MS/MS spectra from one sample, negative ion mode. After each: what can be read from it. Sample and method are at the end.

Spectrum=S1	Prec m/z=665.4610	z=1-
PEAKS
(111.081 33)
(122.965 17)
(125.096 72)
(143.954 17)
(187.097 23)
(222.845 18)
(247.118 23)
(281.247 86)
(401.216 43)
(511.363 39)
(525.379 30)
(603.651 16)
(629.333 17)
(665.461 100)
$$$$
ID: Tentative composition C38H65O9-. Retention 2.9 min. Energy setting: 35.
Fragment ions: 665.461 C38H65O9- precursor; 525.379 C30H53O7-; 511.363 C29H51O7-; 401.216 C20H33O8-; 281.247 C18H33O2-; 247.118 C11H19O6-; 187.097 C9H15O4-; 125.096 C8H13O-; 111.081 C7H11O-

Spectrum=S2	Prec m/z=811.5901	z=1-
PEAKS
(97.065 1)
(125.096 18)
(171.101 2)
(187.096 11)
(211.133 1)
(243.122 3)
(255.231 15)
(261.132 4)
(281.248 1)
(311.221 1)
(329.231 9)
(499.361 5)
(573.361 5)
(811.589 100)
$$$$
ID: Ion C46H83O11-, likely [M-H]- of C46H84O11; structure open. Confidence 0.85. Retention 2.9 min. Energy setting: 35.
Fragment ions: 811.589 C46H83O11- precursor; 573.361 C30H53O10-; 499.361 C28H51O7-; 329.231 C18H33O5-; 311.221 C18H31O4-; 281.248 C18H33O2-; 261.132 C12H21O6-; 255.231 C16H31O2-; 243.122 C12H19O5-; 211.133 C12H19O3-; 187.096 C9H15O4-; 171.101 C9H15O3-; 125.096 C8H13O-; 97.065 C6H9O-

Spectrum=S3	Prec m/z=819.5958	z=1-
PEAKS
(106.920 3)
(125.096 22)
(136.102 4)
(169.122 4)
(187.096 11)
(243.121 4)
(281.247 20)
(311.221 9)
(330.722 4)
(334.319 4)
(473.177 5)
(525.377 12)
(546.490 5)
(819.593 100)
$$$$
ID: Tentative composition C48H83O10-. Retention 3.0 min. Energy setting: 35.
Fragment ions: 819.593 C48H83O10- precursor; 525.377 C30H53O7-; 311.221 C18H31O4-; 281.247 C18H33O2-; 243.121 C12H19O5-; 187.096 C9H15O4-; 169.122 C10H17O2-; 125.096 C8H13O-

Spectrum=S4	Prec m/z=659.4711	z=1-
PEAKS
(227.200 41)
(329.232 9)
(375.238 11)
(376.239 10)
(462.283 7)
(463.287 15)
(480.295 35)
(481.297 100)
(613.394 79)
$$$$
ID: Tentative composition C36H67O10-. Confidence 0.58. Retention 2.9 min. Energy setting: 35.
Fragment ions: 481.297 C23H45O10-; 463.287 C23H43O9-; 375.238 C19H35O7-; 329.232 C18H33O5-; 227.200 C14H27O2-

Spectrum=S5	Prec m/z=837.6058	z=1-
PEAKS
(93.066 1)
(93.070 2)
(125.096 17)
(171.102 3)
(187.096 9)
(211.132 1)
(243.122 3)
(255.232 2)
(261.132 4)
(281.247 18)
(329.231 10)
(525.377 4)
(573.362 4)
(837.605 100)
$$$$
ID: Ion C48H85O11-, likely [M-H]- of C48H86O11; structure open. Confidence 0.81. Retention 2.9 min. Energy setting: 35.
Fragment ions: 837.605 C48H85O11- precursor; 573.362 C30H53O10-; 525.377 C30H53O7-; 329.231 C18H33O5-; 281.247 C18H33O2-; 261.132 C12H21O6-; 255.232 C16H31O2-; 243.122 C12H19O5-; 211.132 C12H19O3-; 187.096 C9H15O4-; 171.102 C9H15O3-; 125.096 C8H13O-; 93.070 C7H9-

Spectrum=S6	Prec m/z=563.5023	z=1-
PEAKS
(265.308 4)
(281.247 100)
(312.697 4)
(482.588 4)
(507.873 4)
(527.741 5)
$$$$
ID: Tentative composition C36H67O4-. Confidence 0.69. Retention 2.9 min. Energy setting: 35.
Fragment ions: 281.247 C18H33O2-

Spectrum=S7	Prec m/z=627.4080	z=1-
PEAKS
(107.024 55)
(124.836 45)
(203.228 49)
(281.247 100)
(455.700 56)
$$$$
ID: The ion is C34H59O10-. A better scan would help confirm this. Some main peaks are unassigned, so the spectrum may be mixed. Retention 3.0 min. Energy setting: 35.

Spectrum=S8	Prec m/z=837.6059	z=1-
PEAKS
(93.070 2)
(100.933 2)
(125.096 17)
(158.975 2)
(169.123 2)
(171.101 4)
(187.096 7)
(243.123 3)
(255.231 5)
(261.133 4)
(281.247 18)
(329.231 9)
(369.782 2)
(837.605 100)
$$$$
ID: Ion C48H85O11-, likely [M-H]- of C48H86O11; structure open. Confidence 0.77. Retention 3.0 min. Energy setting: 35.
Fragment ions: 837.605 C48H85O11- precursor; 329.231 C18H33O5-; 281.247 C18H33O2-; 261.133 C12H21O6-; 255.231 C16H31O2-; 243.123 C12H19O5-; 187.096 C9H15O4-; 171.101 C9H15O3-; 169.123 C10H17O2-; 125.096 C8H13O-; 93.070 C7H9-

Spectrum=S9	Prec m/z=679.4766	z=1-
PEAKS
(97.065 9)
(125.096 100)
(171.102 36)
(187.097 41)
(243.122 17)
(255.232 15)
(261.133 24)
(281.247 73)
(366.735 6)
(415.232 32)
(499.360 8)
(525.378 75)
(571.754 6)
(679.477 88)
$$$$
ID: Tentative composition C39H67O9-. Retention 3.0 min. Energy setting: 35.
Fragment ions: 679.477 C39H67O9- precursor; 525.378 C30H53O7-; 499.360 C28H51O7-; 415.232 C21H35O8-; 281.247 C18H33O2-; 261.133 C12H21O6-; 255.232 C16H31O2-; 243.122 C12H19O5-; 187.097 C9H15O4-; 171.102 C9H15O3-; 125.096 C8H13O-; 97.065 C6H9O-

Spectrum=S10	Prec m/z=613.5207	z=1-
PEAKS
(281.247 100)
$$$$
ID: Tentative composition C40H69O4-. Confidence 0.65. Retention 2.9 min. Energy setting: 35.
Fragment ions: 281.247 C18H33O2-

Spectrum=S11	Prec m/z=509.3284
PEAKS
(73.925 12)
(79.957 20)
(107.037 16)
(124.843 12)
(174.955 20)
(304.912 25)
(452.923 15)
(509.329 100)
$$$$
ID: Tentative composition C29H49O5S-. A better scan would help confirm this. The spectrum may be mixed. Retention 3.0 min. Energy setting: 35.

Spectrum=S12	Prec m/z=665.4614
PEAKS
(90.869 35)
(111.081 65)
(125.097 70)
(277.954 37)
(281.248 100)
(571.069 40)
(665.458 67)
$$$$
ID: Tentative composition C38H65O9-. Retention 2.9 min. Energy setting: 35.
Fragment ions: 665.458 C38H65O9- precursor; 281.248 C18H33O2-; 125.097 C8H13O-; 111.081 C7H11O-

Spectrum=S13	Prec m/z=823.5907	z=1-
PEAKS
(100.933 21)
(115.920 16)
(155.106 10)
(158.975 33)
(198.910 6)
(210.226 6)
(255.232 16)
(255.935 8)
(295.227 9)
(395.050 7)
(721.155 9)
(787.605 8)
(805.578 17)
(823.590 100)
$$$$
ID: Tentative composition C47H83O11-. A better scan would help confirm this. Retention 3.0 min. Energy setting: 35.

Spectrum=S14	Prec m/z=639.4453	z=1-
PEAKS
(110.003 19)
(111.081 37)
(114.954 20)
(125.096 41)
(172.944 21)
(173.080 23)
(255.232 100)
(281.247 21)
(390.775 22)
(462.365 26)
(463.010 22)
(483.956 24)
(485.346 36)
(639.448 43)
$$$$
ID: Tentative composition C36H63O9-. Retention 2.9 min. Energy setting: 35.
Fragment ions: 639.448 C36H63O9- precursor; 485.346 C27H49O7-; 281.247 C18H33O2-; 255.232 C16H31O2-; 173.080 C8H13O4-; 125.096 C8H13O-; 111.081 C7H11O-

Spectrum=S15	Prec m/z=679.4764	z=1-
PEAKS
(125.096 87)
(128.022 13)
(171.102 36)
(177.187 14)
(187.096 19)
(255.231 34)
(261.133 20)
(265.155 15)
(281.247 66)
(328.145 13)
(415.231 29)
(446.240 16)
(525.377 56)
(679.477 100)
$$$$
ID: Tentative composition C39H67O9-. Retention 3.0 min. Energy setting: 35.
Fragment ions: 679.477 C39H67O9- precursor; 525.377 C30H53O7-; 415.231 C21H35O8-; 281.247 C18H33O2-; 261.133 C12H21O6-; 255.231 C16H31O2-; 187.096 C9H15O4-; 171.102 C9H15O3-; 125.096 C8H13O-

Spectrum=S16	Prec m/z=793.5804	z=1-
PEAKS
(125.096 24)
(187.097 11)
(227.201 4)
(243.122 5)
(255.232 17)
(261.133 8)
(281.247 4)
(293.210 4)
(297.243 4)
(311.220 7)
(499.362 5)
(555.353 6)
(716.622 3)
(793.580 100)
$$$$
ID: Tentative composition C46H81O10-. Retention 3.0 min. Energy setting: 35.
Fragment ions: 793.580 C46H81O10- precursor; 555.353 C30H51O9-; 499.362 C28H51O7-; 311.220 C18H31O4-; 297.243 C18H33O3-; 293.210 C18H29O3-; 281.247 C18H33O2-; 261.133 C12H21O6-; 255.232 C16H31O2-; 243.122 C12H19O5-; 227.201 C14H27O2-; 187.097 C9H15O4-; 125.096 C8H13O-

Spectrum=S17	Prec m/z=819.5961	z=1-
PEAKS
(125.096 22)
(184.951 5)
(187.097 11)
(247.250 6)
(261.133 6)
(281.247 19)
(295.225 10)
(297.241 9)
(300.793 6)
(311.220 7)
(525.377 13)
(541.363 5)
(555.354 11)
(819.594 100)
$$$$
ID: Tentative composition C48H83O10-. Retention 3.0 min. Energy setting: 35.
Fragment ions: 819.594 C48H83O10- precursor; 555.354 C30H51O9-; 525.377 C30H53O7-; 311.220 C18H31O4-; 297.241 C18H33O3-; 295.225 C18H31O3-; 281.247 C18H33O2-; 261.133 C12H21O6-; 187.097 C9H15O4-; 125.096 C8H13O-

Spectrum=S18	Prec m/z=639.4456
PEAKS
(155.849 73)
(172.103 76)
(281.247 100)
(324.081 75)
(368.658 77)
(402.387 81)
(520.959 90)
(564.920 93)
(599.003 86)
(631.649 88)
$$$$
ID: The ion is C36H63O9-. A better scan would help confirm this. Some main peaks are unassigned, so the spectrum may be mixed. Retention 2.9 min. Energy setting: 35.

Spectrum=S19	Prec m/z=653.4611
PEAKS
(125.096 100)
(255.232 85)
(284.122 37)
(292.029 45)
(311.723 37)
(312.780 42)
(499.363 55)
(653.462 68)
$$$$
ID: Tentative composition C37H65O9-. Retention 3.0 min. Energy setting: 35.
Fragment ions: 653.462 C37H65O9- precursor; 499.363 C28H51O7-; 255.232 C16H31O2-; 125.096 C8H13O-

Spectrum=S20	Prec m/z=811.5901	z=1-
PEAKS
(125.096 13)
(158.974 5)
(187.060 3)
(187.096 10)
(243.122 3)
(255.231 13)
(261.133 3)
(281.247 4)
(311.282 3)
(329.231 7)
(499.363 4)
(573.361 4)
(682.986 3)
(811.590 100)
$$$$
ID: Ion C46H83O11-, likely [M-H]- of C46H84O11; structure open. Confidence 0.82. Retention 3.0 min. Energy setting: 35.
Fragment ions: 811.590 C46H83O11- precursor; 573.361 C30H53O10-; 499.363 C28H51O7-; 329.231 C18H33O5-; 281.247 C18H33O2-; 261.133 C12H21O6-; 255.231 C16H31O2-; 243.122 C12H19O5-; 187.096 C9H15O4-; 187.060 C8H11O5-; 125.096 C8H13O-

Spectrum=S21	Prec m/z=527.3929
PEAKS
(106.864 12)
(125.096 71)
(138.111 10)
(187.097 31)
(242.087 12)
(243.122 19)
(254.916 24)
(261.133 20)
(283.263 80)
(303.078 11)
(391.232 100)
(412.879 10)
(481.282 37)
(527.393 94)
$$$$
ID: The ion is C30H55O7-. Retention 2.9 min. Energy setting: 35.

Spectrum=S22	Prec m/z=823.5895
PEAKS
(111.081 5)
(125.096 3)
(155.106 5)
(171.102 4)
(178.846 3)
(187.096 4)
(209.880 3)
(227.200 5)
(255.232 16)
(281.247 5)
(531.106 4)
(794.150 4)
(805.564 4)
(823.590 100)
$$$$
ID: Ion C47H83O11-, likely [M-H]- of C47H84O11; structure open. A better scan would help confirm this. Confidence 0.78. Retention 2.9 min. Energy setting: 35.
Fragment ions: 823.590 C47H83O11- precursor; 281.247 C18H33O2-; 255.232 C16H31O2-; 227.200 C14H27O2-; 187.096 C9H15O4-; 171.102 C9H15O3-; 155.106 C9H15O2-; 125.096 C8H13O-; 111.081 C7H11O-

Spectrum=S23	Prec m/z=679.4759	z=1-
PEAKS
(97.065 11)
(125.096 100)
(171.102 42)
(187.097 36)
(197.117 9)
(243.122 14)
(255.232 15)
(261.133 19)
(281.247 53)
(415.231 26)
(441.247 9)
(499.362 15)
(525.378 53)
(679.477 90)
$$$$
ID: Tentative composition C39H67O9-. Retention 2.9 min. Energy setting: 35.
Fragment ions: 679.477 C39H67O9- precursor; 525.378 C30H53O7-; 499.362 C28H51O7-; 441.247 C23H37O8-; 415.231 C21H35O8-; 281.247 C18H33O2-; 261.133 C12H21O6-; 255.232 C16H31O2-; 243.122 C12H19O5-; 197.117 C11H17O3-; 187.097 C9H15O4-; 171.102 C9H15O3-; 125.096 C8H13O-; 97.065 C6H9O-

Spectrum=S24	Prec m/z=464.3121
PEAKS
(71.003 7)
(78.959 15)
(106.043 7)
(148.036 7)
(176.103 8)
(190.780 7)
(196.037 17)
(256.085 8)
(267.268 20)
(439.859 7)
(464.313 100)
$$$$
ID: The ion is C23H47NO6P-. A better scan would help confirm this. Confidence 0.98. Retention 3.0 min. Energy setting: 35.
Fragment ions: 464.313 C23H47NO6P- precursor; 267.268 C18H35O-; 196.037 C5H11NO5P-; 78.959 O3P-

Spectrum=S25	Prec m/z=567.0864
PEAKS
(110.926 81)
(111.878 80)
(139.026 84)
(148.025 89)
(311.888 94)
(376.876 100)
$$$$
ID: Reads as inorganic or metal-containing ion. Confidence 0.65. Retention 3.0 min. Energy setting: 35.

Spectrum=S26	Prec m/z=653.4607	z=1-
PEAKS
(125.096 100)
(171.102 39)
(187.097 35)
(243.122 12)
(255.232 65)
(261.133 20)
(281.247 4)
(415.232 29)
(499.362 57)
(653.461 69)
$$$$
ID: Tentative composition C37H65O9-. Retention 2.9 min. Energy setting: 35.
Fragment ions: 653.461 C37H65O9- precursor; 499.362 C28H51O7-; 415.232 C21H35O8-; 281.247 C18H33O2-; 261.133 C12H21O6-; 255.232 C16H31O2-; 243.122 C12H19O5-; 187.097 C9H15O4-; 171.102 C9H15O3-; 125.096 C8H13O-

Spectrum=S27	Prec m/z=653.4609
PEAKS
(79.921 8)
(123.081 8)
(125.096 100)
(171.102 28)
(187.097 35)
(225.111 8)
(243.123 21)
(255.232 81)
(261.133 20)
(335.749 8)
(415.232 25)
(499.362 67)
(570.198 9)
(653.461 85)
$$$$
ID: Tentative composition C37H65O9-. Retention 3.0 min. Energy setting: 35.
Fragment ions: 653.461 C37H65O9- precursor; 499.362 C28H51O7-; 415.232 C21H35O8-; 261.133 C12H21O6-; 255.232 C16H31O2-; 243.123 C12H19O5-; 225.111 C12H17O4-; 187.097 C9H15O4-; 171.102 C9H15O3-; 125.096 C8H13O-; 123.081 C8H11O-

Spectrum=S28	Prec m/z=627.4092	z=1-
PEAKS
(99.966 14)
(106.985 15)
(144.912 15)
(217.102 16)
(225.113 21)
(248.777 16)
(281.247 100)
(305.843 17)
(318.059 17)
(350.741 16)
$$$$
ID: Ion C34H59O10-, likely [M+HCOO]- of C33H58O8; structure open. A better scan would help confirm this. Confidence 0.89. Retention 2.9 min. Energy setting: 35.
Fragment ions: 281.247 C18H33O2-; 225.113 C12H17O4-; 217.102 C17H13-

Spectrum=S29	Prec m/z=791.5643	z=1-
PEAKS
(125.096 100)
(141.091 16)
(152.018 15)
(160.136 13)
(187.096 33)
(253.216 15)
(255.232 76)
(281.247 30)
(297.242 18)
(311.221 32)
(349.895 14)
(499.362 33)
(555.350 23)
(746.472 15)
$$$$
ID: Tentative composition C46H79O10-. Retention 3.1 min. Energy setting: 35.
Fragment ions: 555.350 C30H51O9-; 499.362 C28H51O7-; 311.221 C18H31O4-; 297.242 C18H33O3-; 281.247 C18H33O2-; 255.232 C16H31O2-; 253.216 C16H29O2-; 187.096 C9H15O4-; 141.091 C8H13O2-; 125.096 C8H13O-

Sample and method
Organism or sample type: Homo sapiens
Acquired on: Obitrap ID-X Tribrid
This injection: time: 2-10 days (fresh, pre-placement); clinical group: deceased body donor; material: tibial bone; decomposition stage: Fresh; method: HILIC, negative ESI, metabolomics
Data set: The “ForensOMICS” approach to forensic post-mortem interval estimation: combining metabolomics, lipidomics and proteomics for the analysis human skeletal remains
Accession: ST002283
